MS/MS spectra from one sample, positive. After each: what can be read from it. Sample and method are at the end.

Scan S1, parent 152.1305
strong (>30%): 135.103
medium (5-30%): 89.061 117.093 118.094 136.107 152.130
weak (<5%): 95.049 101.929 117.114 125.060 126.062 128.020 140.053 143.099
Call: Mass differences fit H2O + NH3 to 117.093. Fragments with one fitting formula: 135.103 C6H15O3+. Retention 0.9 min.

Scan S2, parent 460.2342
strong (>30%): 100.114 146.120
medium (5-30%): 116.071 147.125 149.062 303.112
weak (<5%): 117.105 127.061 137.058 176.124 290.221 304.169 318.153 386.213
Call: Fragments with one fitting formula: 116.071 C5H10NO2+, 100.114 C6H14N+. Retention 0.9 min.

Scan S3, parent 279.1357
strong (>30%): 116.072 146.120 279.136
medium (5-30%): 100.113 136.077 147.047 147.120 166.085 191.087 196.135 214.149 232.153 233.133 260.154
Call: Fragments with one fitting formula: 116.072 C5H10NO2+, 100.113 C6H14N+. Ranked ion formulas (unconfirmed): C14H19N2O4+, score 0.80. If right, neutral C14H18N2O4, [M+H]+. Retention 1.0 min.

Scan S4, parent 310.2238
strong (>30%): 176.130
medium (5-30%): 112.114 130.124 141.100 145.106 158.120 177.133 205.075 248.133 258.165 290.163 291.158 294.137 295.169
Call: Fragments with one fitting formula: 112.114 C7H14N+. Ranked ion formulas (unconfirmed): C14H32NO6+, score 0.25. Retention 1.0 min.

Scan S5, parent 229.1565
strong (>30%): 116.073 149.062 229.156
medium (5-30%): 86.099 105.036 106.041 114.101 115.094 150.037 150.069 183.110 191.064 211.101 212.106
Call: Ion C11H21N2O3+, likely [M+H]+ of C11H20N2O3; structure open. Estimated probability 0.78. Retention 1.0 min.

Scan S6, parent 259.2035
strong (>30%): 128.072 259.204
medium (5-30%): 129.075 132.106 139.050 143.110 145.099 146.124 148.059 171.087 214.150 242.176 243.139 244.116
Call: Mass differences fit NH3 to 242.176. Retention 1.0 min.

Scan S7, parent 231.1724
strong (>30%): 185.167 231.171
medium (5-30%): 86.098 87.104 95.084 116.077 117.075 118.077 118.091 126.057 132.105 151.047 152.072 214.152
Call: Mass differences fit CH2O2 to 185.167. Assigned ions: 185.167 C10H21N2O+, 86.098 C5H12N+. Best ion formula, uncertain: C11H23N2O3+. Retention 1.0 min.

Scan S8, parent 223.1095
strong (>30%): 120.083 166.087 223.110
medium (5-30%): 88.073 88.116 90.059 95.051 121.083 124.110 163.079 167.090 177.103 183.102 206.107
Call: Mass differences fit CH2O2 to 177.103. Tentatively Glycyl-phenylalanine, NCC(=O)NC(Cc1ccccc1)C(=O)O or a related isomer (C11H14N2O3, [M+H]+). Retention 1.1 min.

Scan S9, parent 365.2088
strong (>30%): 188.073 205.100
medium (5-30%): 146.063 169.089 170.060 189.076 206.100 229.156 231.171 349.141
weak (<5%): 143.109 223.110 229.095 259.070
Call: Ranked ion formulas (unconfirmed): C19H29N2O5+, score 0.23. Retention 1.1 min.

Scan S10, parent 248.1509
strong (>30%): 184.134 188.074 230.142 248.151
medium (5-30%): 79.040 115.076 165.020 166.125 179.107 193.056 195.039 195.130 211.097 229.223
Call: Mass differences fit H2O to 230.142, CH2O2 + H2O to 184.134. Best ion formula, uncertain: C11H22NO5+. Retention 1.6 min.

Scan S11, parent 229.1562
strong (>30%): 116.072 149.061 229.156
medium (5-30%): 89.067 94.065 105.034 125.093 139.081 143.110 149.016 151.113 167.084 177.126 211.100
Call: Best ion formula, uncertain: C11H21N2O3+. Another ion of the same compound would help confirm this. Retention 1.6 min.

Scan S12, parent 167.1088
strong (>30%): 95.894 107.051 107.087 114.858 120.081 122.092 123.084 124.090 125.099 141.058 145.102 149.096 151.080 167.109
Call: Mass differences fit C2H2O to 125.099, C2H4O2 to 107.087. Fragments with one fitting formula: 125.099 C8H13O+, 107.087 C8H11+. Retention 1.7 min.

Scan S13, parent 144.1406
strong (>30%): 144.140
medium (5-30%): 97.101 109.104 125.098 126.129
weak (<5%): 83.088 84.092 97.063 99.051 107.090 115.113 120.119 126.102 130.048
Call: Mass differences fit H2O + NH3 to 109.104. Fragments with one fitting formula: 126.129 C8H16N+. Retention 1.7 min.

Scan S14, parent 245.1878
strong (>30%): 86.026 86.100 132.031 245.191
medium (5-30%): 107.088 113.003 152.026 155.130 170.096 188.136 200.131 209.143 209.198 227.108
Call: Mass differences fit C2H7N to 200.131. Fragments with one fitting formula: 107.088 C8H11+, 86.026 C3H4NO2+. Retention 1.8 min.

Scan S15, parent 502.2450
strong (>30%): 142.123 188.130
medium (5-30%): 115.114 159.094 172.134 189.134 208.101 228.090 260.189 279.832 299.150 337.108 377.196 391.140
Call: Fragments with one fitting formula: 115.114 C7H15O+. Retention 1.8 min.

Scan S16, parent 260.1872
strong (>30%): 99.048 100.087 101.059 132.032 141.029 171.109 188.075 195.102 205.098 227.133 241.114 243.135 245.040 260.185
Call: Best ion formula, uncertain: C13H26NO4+. The call may need more than this one scan. Some main peaks are unassigned, so the spectrum may be mixed. Retention 1.9 min.

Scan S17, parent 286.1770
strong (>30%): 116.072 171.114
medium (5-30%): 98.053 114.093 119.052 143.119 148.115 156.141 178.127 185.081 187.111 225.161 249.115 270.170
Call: Fragments with one fitting formula: 116.072 C5H10NO2+. Ranked ion formulas (unconfirmed): C13H24N3O4+, score 0.10. Retention 1.9 min.

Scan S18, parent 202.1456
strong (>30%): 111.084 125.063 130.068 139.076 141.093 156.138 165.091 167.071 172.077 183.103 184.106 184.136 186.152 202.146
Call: Mass differences fit H2O to 184.136. Main product ions: 184.136 C10H18NO2+, 141.093 C8H13O2+, 139.076 C8H11O2+. Ion formula C10H20NO3+; adduct and structure open. Some main peaks are unassigned, so the spectrum may be mixed. Retention 1.9 min.

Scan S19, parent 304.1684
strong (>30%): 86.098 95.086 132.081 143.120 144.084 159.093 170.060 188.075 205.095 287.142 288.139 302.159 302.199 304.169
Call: Mass differences fit NH3 to 287.142. Tentatively Val-trp, CC(C)C(N)C(=O)NC(Cc1c[nH]c2ccccc12)C(=O)O or a related isomer (C16H21N3O3, [M+H]+). Estimated probability 0.57. Retention 2.3 min.
Candidates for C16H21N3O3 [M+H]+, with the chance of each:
- Val-trp, CC(C)C(N)C(=O)NC(Cc1c[nH]c2ccccc12)C(=O)O, p=21%
- tryptophylvaline, CC(C)C(NC(=O)C(N)Cc1c[nH]c2ccccc12)C(=O)O, p=12%
- 2-(2-aminopentanoylamino)-3-(1H-indol-3-yl)propanoic acid, CCCC(N)C(=O)NC(Cc1c[nH]c2ccccc12)C(=O)O, p=6%
- none of these, p=61%

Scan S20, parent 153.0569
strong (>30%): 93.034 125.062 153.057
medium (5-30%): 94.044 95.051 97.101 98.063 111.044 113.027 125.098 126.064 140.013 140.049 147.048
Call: Mass differences fit CO to 125.062, C2H4O2 to 93.034. Ion C8H9O3+, likely [M+H]+ of C8H8O3; structure open. Estimated probability 0.77. Retention 2.4 min.

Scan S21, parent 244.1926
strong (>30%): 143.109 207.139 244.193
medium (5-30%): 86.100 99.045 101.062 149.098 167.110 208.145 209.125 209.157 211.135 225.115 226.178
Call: Mass differences fit H2O + NH3 to 209.157. Best ion formula, uncertain: C13H26NO3+. Retention 2.4 min.

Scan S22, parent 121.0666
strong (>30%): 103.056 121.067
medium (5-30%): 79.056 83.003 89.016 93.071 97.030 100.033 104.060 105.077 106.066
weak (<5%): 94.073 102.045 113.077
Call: Mass differences fit H2O to 103.056. Fragments with one fitting formula: 79.056 C6H7+. Ranked ion formulas (unconfirmed): C8H9O+, score 0.85. If right, neutral C8H8O, [M+H]+. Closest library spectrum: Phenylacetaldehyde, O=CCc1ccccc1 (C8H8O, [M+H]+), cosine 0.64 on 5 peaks; too weak to name it. Retention 2.4 min.

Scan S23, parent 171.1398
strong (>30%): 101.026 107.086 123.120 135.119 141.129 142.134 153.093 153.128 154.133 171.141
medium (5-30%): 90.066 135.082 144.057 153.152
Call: Mass differences fit H2O to 153.128, CH2O to 141.129, 2 H2O to 135.119. Assigned ions: 153.128 C10H17O+, 135.119 C10H15+, 107.086 C8H11+. Ion C10H19O2+, likely [M+H]+ of C10H18O2; structure open. Retention 2.5 min.

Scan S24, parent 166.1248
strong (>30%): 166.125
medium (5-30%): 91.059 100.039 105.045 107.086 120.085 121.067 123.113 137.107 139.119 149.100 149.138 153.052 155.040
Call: Mass differences fit NH3 to 149.100, C2H7N to 121.067. Best ion formula, uncertain: C10H16NO+. Retention 2.5 min.

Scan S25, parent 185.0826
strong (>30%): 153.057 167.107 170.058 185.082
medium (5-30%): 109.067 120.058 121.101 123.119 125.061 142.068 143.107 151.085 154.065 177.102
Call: Mass differences fit CH4O to 153.057, C2H4O2 to 125.061. Fragment formulas: 153.057 C8H9O3+, 125.061 C7H9O2+. Best ion formula, uncertain: C9H13O4+. Retention 2.6 min.

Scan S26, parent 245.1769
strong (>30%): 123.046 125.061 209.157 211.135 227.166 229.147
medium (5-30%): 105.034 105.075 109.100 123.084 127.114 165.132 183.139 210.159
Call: Mass differences fit H2O to 227.166, 2 H2O to 209.157. Best ion formula, uncertain: C13H25O4+. Estimated probability 0.66. Retention 2.8 min.

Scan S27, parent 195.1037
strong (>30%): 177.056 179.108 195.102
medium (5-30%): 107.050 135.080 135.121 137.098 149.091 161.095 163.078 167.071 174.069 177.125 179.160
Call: Mass differences fit C2H4 to 167.071, CH4O to 163.078. Best ion formula, uncertain: C11H15O3+. Retention 2.8 min.

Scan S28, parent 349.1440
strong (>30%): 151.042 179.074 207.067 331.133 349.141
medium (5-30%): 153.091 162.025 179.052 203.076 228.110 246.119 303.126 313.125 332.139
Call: Mass differences fit H2O to 331.133, 2 H2O to 313.125. Ranked ion formulas (unconfirmed): C14H25N2O6S+, score 0.33. Retention 2.8 min.

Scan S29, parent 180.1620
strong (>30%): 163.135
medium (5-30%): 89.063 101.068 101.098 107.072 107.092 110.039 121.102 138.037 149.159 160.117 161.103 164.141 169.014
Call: Mass differences fit NH3 to 163.135. Fragments with one fitting formula: 121.102 C9H13+. Retention 2.9 min.

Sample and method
Sample origin: Homo sapiens
Mass spectrometer: maXis
Preparation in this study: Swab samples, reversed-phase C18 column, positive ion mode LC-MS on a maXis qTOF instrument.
Sample: method: C18 column, positive mode, maXis; material: swab, mouth
Project: Surferbiome Morocco
